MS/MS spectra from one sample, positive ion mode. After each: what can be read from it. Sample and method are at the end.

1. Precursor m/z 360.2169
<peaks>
229.158: I = 100 [C16H21O+];
230.157: I = 13;
70.066: I = 11 [C4H8N+];
120.085: I = 8;
211.148: I = 6 [C16H19+];
201.118: I = 6;
247.129: I = 6;
183.147: I = 5;
263.141: I = 5 [C19H19O+ (C2H11NO3 lost)];
217.121: I = 5 [C14H17O2+];
167.095: I = 4;
234.113: I = 4 [C13H16NO3+];
177.103: I = 4
</peaks>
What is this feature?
Best ion formula, uncertain: C21H30NO4+. A better scan would help confirm this. It comes off at 2.3 min.

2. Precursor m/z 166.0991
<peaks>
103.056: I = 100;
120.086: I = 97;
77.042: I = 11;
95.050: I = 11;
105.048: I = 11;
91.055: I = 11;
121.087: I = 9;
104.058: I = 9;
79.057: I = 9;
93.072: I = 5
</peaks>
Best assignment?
Best ion formula, uncertain: C8H12N3O+. A better scan would help confirm this. Some main peaks are unassigned, so the spectrum may be mixed. It comes off at 0.6 min.

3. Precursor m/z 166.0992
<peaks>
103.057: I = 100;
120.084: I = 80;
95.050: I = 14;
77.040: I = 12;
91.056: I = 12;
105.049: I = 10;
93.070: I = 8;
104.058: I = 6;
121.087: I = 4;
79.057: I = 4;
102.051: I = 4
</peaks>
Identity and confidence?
Best ion formula, uncertain: C8H12N3O+. A better scan would help confirm this. Some main peaks are unassigned, so the spectrum may be mixed. It comes off at 0.7 min.

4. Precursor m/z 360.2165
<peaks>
229.156: I = 100 [C16H21O+];
70.067: I = 16 [C4H8N+];
230.161: I = 11;
183.151: I = 9;
247.115: I = 7;
201.117: I = 7;
181.100: I = 6 [C14H13+];
104.053: I = 5;
86.100: I = 5;
98.060: I = 5 [C5H8NO+];
217.133: I = 4
</peaks>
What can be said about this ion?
Best ion formula, uncertain: C21H30NO4+. A better scan would help confirm this. It comes off at 2.3 min.

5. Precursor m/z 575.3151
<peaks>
217.134: I = 100;
428.218: I = 98;
245.135: I = 66;
575.311: I = 49 [precursor];
331.166: I = 45;
120.084: I = 42;
429.227: I = 37;
447.254: I = 34;
226.128: I = 25;
195.114: I = 20;
263.137: I = 17;
323.170: I = 16;
244.132: I = 16;
180.118: I = 15;
237.126: I = 13;
215.142: I = 12;
70.068: I = 12;
324.162: I = 12 [C12H23N5NaO4+];
315.155: I = 11;
333.175: I = 11;
398.757: I = 10;
314.131: I = 10
</peaks>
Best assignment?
Best ion formula, uncertain: C26H44N6NaO7+. This ion alone may not settle the call. It comes off at 2.3 min.

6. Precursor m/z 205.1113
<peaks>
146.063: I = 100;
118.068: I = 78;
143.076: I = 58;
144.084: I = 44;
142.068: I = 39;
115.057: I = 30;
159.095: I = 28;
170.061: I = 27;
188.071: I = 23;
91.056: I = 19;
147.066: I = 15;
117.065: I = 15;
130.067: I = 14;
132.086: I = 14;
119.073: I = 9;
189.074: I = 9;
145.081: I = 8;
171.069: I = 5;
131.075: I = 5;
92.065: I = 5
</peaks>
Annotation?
Probably not a sample metabolite as such: calcium adduct ion, CaC6H19N3O2+. It comes off at 1.8 min.

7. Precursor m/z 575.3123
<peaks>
428.213: I = 100;
217.135: I = 52 [C13H17N2O+];
331.162: I = 51;
226.120: I = 41;
245.127: I = 34;
229.161: I = 28;
70.068: I = 25;
230.118: I = 22 [C14H16NO2+];
244.132: I = 21;
115.089: I = 20;
195.118: I = 17;
216.103: I = 15 [C13H14NO2+];
157.102: I = 15 [C12H13+];
234.110: I = 14;
213.117: I = 14;
340.216: I = 13;
341.185: I = 13;
218.135: I = 12 [C9H17N5Na+];
231.110: I = 12;
342.190: I = 12;
198.125: I = 12;
243.131: I = 11
</peaks>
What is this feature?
C26H44N6NaO7+; most likely C26H44N6O7 as [M+Na]+. No structure assigned. This ion alone may not settle the call. It comes off at 2.2 min.

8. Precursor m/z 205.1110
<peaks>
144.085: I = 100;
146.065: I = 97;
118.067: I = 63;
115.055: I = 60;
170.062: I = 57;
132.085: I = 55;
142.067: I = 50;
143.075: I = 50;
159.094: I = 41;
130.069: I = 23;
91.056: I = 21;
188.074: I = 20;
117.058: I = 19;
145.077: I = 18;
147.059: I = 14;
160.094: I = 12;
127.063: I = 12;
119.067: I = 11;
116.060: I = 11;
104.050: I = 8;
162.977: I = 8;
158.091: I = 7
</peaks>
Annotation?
Probably not a sample metabolite as such: calcium adduct ion, CaC6H19N3O2+. It comes off at 1.7 min.

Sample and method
Source: Pseudomonas aeruginosa
Mass spectrometer: microTOF LC
Run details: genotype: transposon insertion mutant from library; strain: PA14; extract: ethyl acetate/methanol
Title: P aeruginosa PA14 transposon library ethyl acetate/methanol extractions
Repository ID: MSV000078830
